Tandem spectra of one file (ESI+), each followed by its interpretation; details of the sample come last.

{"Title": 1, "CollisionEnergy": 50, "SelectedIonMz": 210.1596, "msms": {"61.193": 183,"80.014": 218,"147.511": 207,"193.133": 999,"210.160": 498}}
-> C11H20N3O+; most likely C11H19N3O as [M+H]+. No structure assigned. This scan alone may not settle the call. Elutes at 2.1 min.
Peak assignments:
  193.133 C11H17N2O+ (NH3 lost)
  210.160 C11H20N3O+ precursor

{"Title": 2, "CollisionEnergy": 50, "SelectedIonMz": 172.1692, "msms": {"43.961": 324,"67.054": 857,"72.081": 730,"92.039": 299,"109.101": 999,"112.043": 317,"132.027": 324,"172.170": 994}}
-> C10H22NO+; most likely C10H21NO as [M+H]+. No structure assigned. The spectrum may be mixed. Elutes at 2.2 min.
Peak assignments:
  67.054 C5H7+ (C5H15NO lost)
  72.081 C4H10N+ (C6H12O lost)
  109.101 C8H13+ (C2H9NO lost)
  172.170 C10H22NO+ precursor

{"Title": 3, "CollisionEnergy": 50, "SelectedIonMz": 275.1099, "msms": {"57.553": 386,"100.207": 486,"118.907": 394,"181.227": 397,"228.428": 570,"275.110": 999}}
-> Composition C10H20NaO7+; not identified further. This ion alone may not settle the call. Much of the strong signal is not assigned to this ion. Elutes at 2.3 min.

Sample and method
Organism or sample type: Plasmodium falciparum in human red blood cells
Acquired on: Thermo Orbitrap Exploris 240
Material: red blood cells
Health: infected
Time: 8 h
Strain: PfD7-GFP
Treatment: vehicle (DMSO)
Sample: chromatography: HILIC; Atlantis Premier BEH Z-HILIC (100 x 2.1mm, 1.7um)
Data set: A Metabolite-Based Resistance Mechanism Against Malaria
